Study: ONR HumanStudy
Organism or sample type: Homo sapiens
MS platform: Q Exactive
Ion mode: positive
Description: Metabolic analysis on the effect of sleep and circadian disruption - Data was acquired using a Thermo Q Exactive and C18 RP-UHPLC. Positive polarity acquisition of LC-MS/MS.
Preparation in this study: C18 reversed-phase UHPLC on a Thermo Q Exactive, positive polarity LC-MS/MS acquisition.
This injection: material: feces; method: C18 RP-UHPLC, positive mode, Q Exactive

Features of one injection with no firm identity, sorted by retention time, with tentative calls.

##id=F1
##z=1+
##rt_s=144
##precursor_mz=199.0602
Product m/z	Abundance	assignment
55.935	0.042
88.968	0.056
95.049	0.215	C6H7O+
123.044	0.175	C7H7O2+ (C2H4O3 lost)
128.951	0.229
131.974	0.080
135.946	0.080
140.047	1.000
141.050	0.096
146.961	0.161
149.985	0.032
153.956	0.054
155.070	0.238	C8H11O3+ (CO2 lost)
158.961	0.085
159.969	0.036
176.971	0.034
181.050	0.052	C9H9O4+ (H2O lost)
Interpretation: Tentatively Syringic acid, COc1cc(C(=O)O)cc(OC)c1O or a related isomer (C9H10O5, [M+H]+). Likely class: Benzene and substituted derivatives.
Possible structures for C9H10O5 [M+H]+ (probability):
  Syringic acid, COc1cc(C(=O)O)cc(OC)c1O: 0.42
  3-Hydroxy-4,5-dimethoxybenzoic acid, COc1cc(C(=O)O)cc(O)c1OC: 0.18
  something else: 0.40

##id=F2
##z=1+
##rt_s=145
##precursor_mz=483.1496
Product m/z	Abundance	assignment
85.028	0.031
140.047	0.062
151.039	0.065	C8H7O3+
153.127	0.114	C10H17O+
181.050	1.000	C9H9O4+
182.053	0.113
199.060	0.041	C9H11O5+
231.065	0.078	C13H11O4+
325.091	0.031
Interpretation: Tentatively 4-Hydroxy-2-methoxyphenol 1-O-(6-O-syringoyl)glucoside, COc1cc(O)ccc1OC1OC(COC(=O)c2cc(OC)c(O)c(OC)c2)C(O)C(O)C1O or a related isomer (C22H26O12, [M+H]+). Likely class: Tannins.
Possible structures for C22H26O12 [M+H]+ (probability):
  COc1cc(OC2OC(COC(=O)c3cc(OC)c(O)c(OC)c3)C(O)C(O)C2O)ccc1O: 0.13
  4-Hydroxy-2-methoxyphenol 1-O-(6-O-syringoyl)glucoside, COc1cc(O)ccc1OC1OC(COC(=O)c2cc(OC)c(O)c(OC)c2)C(O)C(O)C1O: 0.07
  something else: 0.80

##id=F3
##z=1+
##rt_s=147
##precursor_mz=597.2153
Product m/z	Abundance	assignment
85.028	0.055	C4H5O2+
107.049	0.075	C7H7O+
127.039	0.072	C6H7O3+
137.060	0.115	C8H9O2+
151.039	0.054	C8H7O3+
167.070	0.415	C9H11O3+
181.050	1.000	C9H9O4+
182.053	0.097
187.078	0.089
191.070	0.067	C11H11O3+
219.105	0.065
221.080	0.051	C12H13O4+
233.081	0.564	C13H13O4+
234.084	0.098
263.091	0.186	C14H15O5+
387.144	0.058	C21H23O7+
417.154	0.287	C22H25O8+
418.158	0.073
Interpretation: Tentatively COc1cc(C(=O)C2COC(c3cc(OC)c(OC4OC(CO)C(O)C(O)C4O)c(OC)c3)C2CO)cc(OC)c1O or a related isomer (C28H36O14, [M+H]+). Likely class: Lignan glycosides.

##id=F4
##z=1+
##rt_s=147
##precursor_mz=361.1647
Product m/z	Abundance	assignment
71.049	0.199	C4H7O+
85.028	0.280	C4H5O2+
107.049	0.097	C7H7O+
125.096	0.101
137.060	0.181	C8H9O2+
151.075	0.133	C9H11O2+
161.060	0.203	C10H9O2+
163.075	0.161	C10H11O2+
167.070	0.371	C9H11O3+
174.969	0.236
181.050	1.000	C9H9O4+
181.088	0.471
182.053	0.124
189.091	0.405	C12H13O2+
200.985	0.163
285.111	0.143	C17H17O4+ (C3H8O2 lost)
309.169	0.112
343.153	0.116	C20H23O5+ (H2O lost)
Interpretation: C20H25O6+; most likely C20H24O6 as [M+H]+. No structure assigned.

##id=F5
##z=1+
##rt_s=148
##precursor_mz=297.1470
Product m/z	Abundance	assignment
99.080	0.139	C6H11O+
107.049	0.525	C7H7O+
131.049	0.437	C9H7O+
132.058	0.206
133.065	1.000	C9H9O+
134.068	0.099
149.060	0.068	C9H9O2+
159.080	0.088	C11H11O+
177.091	0.117	C11H13O2+
199.076	0.204	C13H11O2+ (C6H10O lost)
211.076	0.250	C14H11O2+ (C5H10O lost)
223.075	0.101	C15H11O2+ (C4H10O lost)
225.091	0.096	C15H13O2+ (C4H8O lost)
237.091	0.367	C16H13O2+ (C3H8O lost)
258.082	0.116
279.137	0.515	C19H19O2+ (H2O lost)
280.141	0.121
297.145	0.171	precursor
Interpretation: Composition C19H21O3+; not identified further. This scan alone may not settle the call.
Possible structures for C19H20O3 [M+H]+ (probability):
  acerogenin C, O=C1CCCCc2ccc(O)c(c2)Oc2ccc(cc2)CC1: 0.07
  Acerogenin L, O=C1CCCCc2ccc(cc2)Oc2cc(ccc2O)CC1: 0.05
  something else: 0.88

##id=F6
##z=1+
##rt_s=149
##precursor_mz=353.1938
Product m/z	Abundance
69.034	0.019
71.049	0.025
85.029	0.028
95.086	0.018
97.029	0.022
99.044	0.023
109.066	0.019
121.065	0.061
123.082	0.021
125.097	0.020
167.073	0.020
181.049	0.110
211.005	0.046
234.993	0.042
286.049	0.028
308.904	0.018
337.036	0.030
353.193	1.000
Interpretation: By mass alone: 109.066 C7H9O+, 95.086 C7H11+, 85.029 C4H5O2+.

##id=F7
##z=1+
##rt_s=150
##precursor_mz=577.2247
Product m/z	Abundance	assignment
137.062	0.277
167.071	0.218	C9H11O3+
181.049	0.382	C9H9O4+
208.992	0.154
234.086	0.776
261.041	0.859	C13H9O6+
267.161	0.176	C15H23O4+
299.061	0.155
317.068	0.561	C16H13O7+
351.068	0.178
369.078	0.186
387.090	0.193
399.089	0.193
417.101	0.402
431.168	0.491	C21H28NaO8+
434.104	0.184
435.107	0.225
577.227	1.000	precursor
Interpretation: Best ion formula, uncertain: C27H38NaO12+.
Possible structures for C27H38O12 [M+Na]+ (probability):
  COc1cc(C(O)C(CO)Oc2c(CO)cc(CCCO)cc2OC)ccc1OC1OC(C)C(O)C(O)C1O: 0.14
  COc1cc(C(O)C(CO)Oc2c(OC)cc(CCCO)cc2OC)ccc1OC1OC(C)C(O)C(O)C1O: 0.05
  something else: 0.81

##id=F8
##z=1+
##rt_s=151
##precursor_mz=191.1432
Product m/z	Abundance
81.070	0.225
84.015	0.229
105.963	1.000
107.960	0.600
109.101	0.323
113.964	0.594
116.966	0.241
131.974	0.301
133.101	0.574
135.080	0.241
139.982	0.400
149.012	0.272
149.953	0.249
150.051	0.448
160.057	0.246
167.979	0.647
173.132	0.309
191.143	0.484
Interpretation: Best ion formula, uncertain: C13H19O+. Much of the strong signal is not assigned to this ion.

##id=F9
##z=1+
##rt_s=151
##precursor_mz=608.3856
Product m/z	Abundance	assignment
85.029	0.040
87.045	0.103	C4H7O2+
89.060	1.000	C4H9O2+ (*CCOCCO)
91.058	0.076
133.086	0.501	C6H13O3+ (*CCOCCOCCO)
137.061	0.094
151.077	0.071
177.112	0.153	C8H17O4+ (*CCOCCOCCOCCO)
181.050	0.567	C9H9O4+
259.062	0.279
267.156	0.191
283.066	0.066	C9H15O10+
301.077	0.148	C9H17O11+
319.089	0.114
355.076	0.095
447.352	0.043
463.126	0.179
563.190	0.081
Interpretation: Likely HO-PEG13-OH, OCCOCCOCCOCCOCCOCCOCCOCCOCCOCCOCCOCCOCCO (C26H54O14, [M+NH4]+).
Possible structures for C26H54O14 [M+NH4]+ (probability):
  HO-PEG13-OH, OCCOCCOCCOCCOCCOCCOCCOCCOCCOCCOCCOCCOCCO: 0.83
  something else: 0.17

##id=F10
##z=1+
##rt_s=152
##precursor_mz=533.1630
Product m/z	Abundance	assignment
89.060	0.029	C4H9O2+
107.087	0.030	C8H11+
109.066	0.018	C7H9O+
109.102	0.044	C8H13+
119.087	0.032	C9H11+
133.101	0.058	C10H13+
135.117	0.085	C10H15+
137.097	0.019	C9H13O+
149.134	0.031	C11H17+
167.072	0.028
175.150	0.042
181.049	0.106	C9H9O4+
191.070	0.018	C11H11O3+
193.158	0.053	C13H21O+
209.153	0.125	C13H21O2+
211.170	0.070	C13H23O2+
267.161	0.035	C15H23O4+
533.163	1.000	precursor
Interpretation: C24H30NaO12+; most likely C24H30O12 as [M+Na]+. No structure assigned. This scan alone may not settle the call.

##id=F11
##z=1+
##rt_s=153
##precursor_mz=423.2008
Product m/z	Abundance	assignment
107.049	0.054	C7H7O+
131.049	0.062	C9H7O+
133.065	0.041	C9H9O+
151.075	0.042	C9H11O2+
161.059	0.084	C10H9O2+
163.075	0.170	C10H11O2+
167.070	1.000	C9H11O3+
168.073	0.112
181.086	0.053	C10H13O3+
193.086	0.202	C11H13O3+
Interpretation: [M+H]+ of C22H30O8; best candidate, uncertain: 5,5'-Dimethoxysecoisolariciresinol, COc1cc(CC(CO)C(CO)Cc2cc(OC)c(O)c(OC)c2)cc(OC)c1O. Likely class: Dibenzylbutane lignans.
Possible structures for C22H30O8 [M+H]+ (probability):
  5,5'-Dimethoxysecoisolariciresinol, COc1cc(CC(CO)C(CO)Cc2cc(OC)c(O)c(OC)c2)cc(OC)c1O: 0.56
  COc1cc(CC(O)C(O)CC(O)CCc2cc(OC)c(O)c(OC)c2)ccc1O: 0.04
  something else: 0.40

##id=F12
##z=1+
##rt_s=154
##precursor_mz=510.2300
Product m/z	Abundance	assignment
69.034	0.045	C4H5O+
73.029	0.072	C3H5O2+
85.028	0.071	C4H5O2+
97.029	0.057	C5H5O2+
107.050	0.046	C7H7O+
123.046	0.042	C7H7O2+
137.060	0.083	C8H9O2+
151.039	0.074	C8H7O3+
163.078	0.054
167.070	0.096	C9H11O3+
170.057	0.091
181.049	0.831	C9H9O4+
182.056	0.064
189.091	0.153	C12H13O2+
219.101	1.000	C13H15O3+
220.105	0.166
240.083	0.086	C18H10N+
297.104	0.071
Interpretation: Best ion formula, uncertain: C25H36NO10+.
Possible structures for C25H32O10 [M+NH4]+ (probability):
  Massonianoside B, COc1cc(C2Oc3c(O)cc(CCCO)cc3C2CO)ccc1OC1OC(C)C(O)C(O)C1O: 0.08
  Schizandriside, COc1cc(C2c3cc(O)c(OC)cc3CC(CO)C2COC2OCC(O)C(O)C2O)ccc1O: 0.05
  Isolariciresinol 9'-O-arabinofuranoside, COc1cc(C2c3cc(O)c(OC)cc3CC(CO)C2COC2OC(CO)C(O)C2O)ccc1O: 0.03
  something else: 0.84

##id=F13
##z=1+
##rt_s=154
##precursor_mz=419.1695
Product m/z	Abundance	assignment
57.034	0.300	C3H5O+
73.029	0.623	C3H5O2+
95.086	0.225	C7H11+
99.044	0.411	C5H7O2+
123.044	0.351	C7H7O2+
123.082	0.240
137.060	0.314	C8H9O2+
151.041	0.238
159.082	0.226	C11H11O+
167.070	0.900	C9H11O3+
181.050	0.652	C9H9O4+
183.065	1.000	C9H11O4+
191.073	0.251
217.086	0.365	C13H13O3+
218.096	0.231
219.101	0.566	C13H15O3+
231.101	0.530	C14H15O3+
401.159	0.514	C22H25O7+ (H2O lost)
Interpretation: [M+H]+ of C22H26O8; probably syringaresinol, COc1cc(C2OCC3C(c4cc(OC)c(O)c(OC)c4)OCC23)cc(OC)c1O or a near isomer.
Possible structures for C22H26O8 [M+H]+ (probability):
  syringaresinol, COc1cc(C2OCC3C(c4cc(OC)c(O)c(OC)c4)OCC23)cc(OC)c1O: 0.46
  COc1cc(O)cc(OC)c1C1OCC2C(c3c(OC)cc(O)cc3OC)OCC12: 0.09
  COc1cc(C2OC(c3cc(OC)c4c(c3O)OCO4)C(C)C2C)cc(OC)c1O (in silico): 0.03
  something else: 0.42

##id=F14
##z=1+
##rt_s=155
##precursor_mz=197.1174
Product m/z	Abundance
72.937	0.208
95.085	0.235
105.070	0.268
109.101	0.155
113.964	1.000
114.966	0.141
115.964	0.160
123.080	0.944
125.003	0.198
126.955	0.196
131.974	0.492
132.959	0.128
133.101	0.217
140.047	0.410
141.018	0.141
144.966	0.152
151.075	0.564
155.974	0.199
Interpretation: Composition C11H17O3+; not identified further. Much of the strong signal is not assigned to this ion.

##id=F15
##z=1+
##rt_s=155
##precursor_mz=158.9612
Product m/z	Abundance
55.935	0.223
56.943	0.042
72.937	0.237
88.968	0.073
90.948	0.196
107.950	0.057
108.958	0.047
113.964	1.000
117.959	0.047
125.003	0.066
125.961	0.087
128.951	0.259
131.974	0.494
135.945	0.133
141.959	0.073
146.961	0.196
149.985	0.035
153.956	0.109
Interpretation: Reads as inorganic or metal-containing ion.

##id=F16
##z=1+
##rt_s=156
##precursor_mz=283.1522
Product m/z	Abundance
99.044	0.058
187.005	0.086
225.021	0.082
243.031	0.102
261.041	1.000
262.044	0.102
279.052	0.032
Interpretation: Composition C15H23O5+; not identified further. This scan alone may not settle the call. Much of the strong signal is not assigned to this ion.

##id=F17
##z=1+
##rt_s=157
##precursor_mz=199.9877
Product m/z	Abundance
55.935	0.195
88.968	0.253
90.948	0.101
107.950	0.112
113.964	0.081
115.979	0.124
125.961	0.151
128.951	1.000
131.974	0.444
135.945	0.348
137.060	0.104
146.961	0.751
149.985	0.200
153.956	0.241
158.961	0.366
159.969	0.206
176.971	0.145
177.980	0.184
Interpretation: Reads as inorganic or metal-containing ion.

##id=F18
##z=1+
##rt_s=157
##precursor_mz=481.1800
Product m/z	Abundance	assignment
137.024	0.036
137.060	1.000	C8H9O2+
138.063	0.106
151.039	0.044	C8H7O3+
161.059	0.037
167.070	0.031
265.085	0.077	C17H13O3+
285.111	0.099	C17H17O4+
297.111	0.110	C18H17O4+
Interpretation: C27H29O8+; most likely C27H28O8 as [M+H]+. No structure assigned.

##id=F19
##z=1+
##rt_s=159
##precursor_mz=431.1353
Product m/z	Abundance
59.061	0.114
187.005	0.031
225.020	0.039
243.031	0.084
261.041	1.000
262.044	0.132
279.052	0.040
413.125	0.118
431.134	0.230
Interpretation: Candidate ion formulas, none certain: C23H19N4O5+, score 0.22. Precursor loses H2O to 413.125. By mass alone: 59.061 C2H7N2+.

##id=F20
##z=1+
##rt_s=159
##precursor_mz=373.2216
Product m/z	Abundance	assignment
95.085	0.181	C7H11+
107.085	0.096	C8H11+
109.101	0.746	C8H13+
110.104	0.072
119.085	0.376	C9H11+
121.101	0.111	C9H13+
123.080	0.094
133.101	0.186	C10H13+
135.117	1.000	C10H15+
136.120	0.129
137.096	0.142	C9H13O+
151.148	0.114	C11H19+
175.148	0.531	C13H19+
176.151	0.088
193.159	0.603	C13H21O+
194.162	0.098
211.169	0.583	C13H23O2+
212.172	0.107
Interpretation: C19H33O7+; most likely C19H32O7 as [M+H]+. No structure assigned. Likely class: Fatty Acyls.
Possible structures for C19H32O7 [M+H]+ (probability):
  CC1=CC(=O)CC(C)(C)C1CCC(C)OC1OC(CO)C(O)C(O)C1O: 0.12
  something else: 0.88

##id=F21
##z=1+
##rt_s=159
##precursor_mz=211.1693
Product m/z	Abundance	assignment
69.070	0.119	C5H9+
81.070	0.130	C6H9+
83.049	0.114	C5H7O+
95.085	0.307	C7H11+
107.085	0.167	C8H11+
109.065	0.106	C7H9O+
109.101	1.000	C8H13+
110.104	0.108
119.085	0.234
121.101	0.121	C9H13+ (C4H10O2 lost)
123.080	0.134
133.101	0.202	C10H13+ (C3H10O2 lost)
135.117	0.817	C10H15+ (C3H8O2 lost)
136.120	0.109
137.096	0.182	C9H13O+ (C4H10O lost)
151.148	0.145	C11H19+ (C2H4O2 lost)
175.148	0.269	C13H19+ (2 H2O lost)
193.159	0.207	C13H21O+ (H2O lost)
Interpretation: C13H23O2+; most likely C13H22O2 as [M+H]+. No structure assigned.

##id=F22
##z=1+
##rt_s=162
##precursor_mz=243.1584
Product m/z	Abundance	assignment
71.049	0.198	C4H7O+
81.070	0.275	C6H9+
93.070	0.309	C7H9+
95.085	0.222	C7H11+
97.065	0.219	C6H9O+
107.086	0.175	C8H11+
111.117	0.170	C8H15+
119.086	0.199	C9H11+
121.101	1.000	C9H13+
135.117	0.346	C10H15+
139.112	0.474	C9H15O+
145.101	0.248	C11H13+ (C2H10O4 lost)
149.096	0.161	C10H13O+ (C3H10O3 lost)
163.112	0.653	C11H15O+ (C2H8O3 lost)
181.122	0.253	C11H17O2+ (C2H6O2 lost)
183.138	0.174	C11H19O2+ (C2H4O2 lost)
185.117	0.290	C10H17O3+ (C3H6O lost)
227.128	0.574	C12H19O4+ (CH4 lost)
Interpretation: C13H23O4+; most likely C13H22O4 as [M+H]+. No structure assigned.

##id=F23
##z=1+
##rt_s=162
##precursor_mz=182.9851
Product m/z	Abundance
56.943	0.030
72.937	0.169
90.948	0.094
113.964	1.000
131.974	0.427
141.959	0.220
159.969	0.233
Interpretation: Reads as inorganic or metal-containing ion.

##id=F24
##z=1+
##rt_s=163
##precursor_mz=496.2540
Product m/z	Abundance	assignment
107.049	1.000	C7H7O+
108.052	0.081
133.065	0.188	C9H9O+
147.080	0.097	C10H11O+
161.096	0.054	C11H13O+
187.112	0.225	C13H15O+
188.115	0.036
281.153	0.169
282.156	0.042
299.163	0.033
Interpretation: Tentatively OCC1OC(OC(CCc2ccc(O)cc2)CC(O)CCc2ccc(O)cc2)C(O)C(O)C1O or a related isomer (C25H34O9, [M+NH4]+).
Possible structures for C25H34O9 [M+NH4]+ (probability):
  OCC1OC(OC(CCc2ccc(O)cc2)CC(O)CCc2ccc(O)cc2)C(O)C(O)C1O: 0.52
  OCC1OC(OC(CCc2ccc(O)cc2)C(O)CCCc2ccc(O)cc2)C(O)C(O)C1O: 0.06
  something else: 0.42

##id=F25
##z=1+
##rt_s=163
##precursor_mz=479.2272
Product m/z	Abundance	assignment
107.049	1.000	C7H7O+
108.052	0.087
121.065	0.036
131.049	0.065	C9H7O+
133.065	0.208	C9H9O+
145.065	0.047	C10H9O+
147.080	0.096	C10H11O+
149.060	0.082	C9H9O2+
157.065	0.056	C11H9O+
161.096	0.048	C11H13O+
171.080	0.031
173.060	0.059	C11H9O2+
187.112	0.230	C13H15O+
188.115	0.036
211.112	0.032
281.153	0.063	C19H21O2+
305.152	0.030
Interpretation: Tentatively OCC1OC(OC(CCc2ccc(O)cc2)CC(O)CCc2ccc(O)cc2)C(O)C(O)C1O or a related isomer (C25H34O9, [M+H]+).
Possible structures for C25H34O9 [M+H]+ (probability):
  OCC1OC(OC(CCc2ccc(O)cc2)CC(O)CCc2ccc(O)cc2)C(O)C(O)C1O: 0.60
  OCC1OC(OC(CCCCc2ccc(O)c(O)c2)CCc2ccc(O)cc2)C(O)C(O)C1O: 0.05
  something else: 0.35
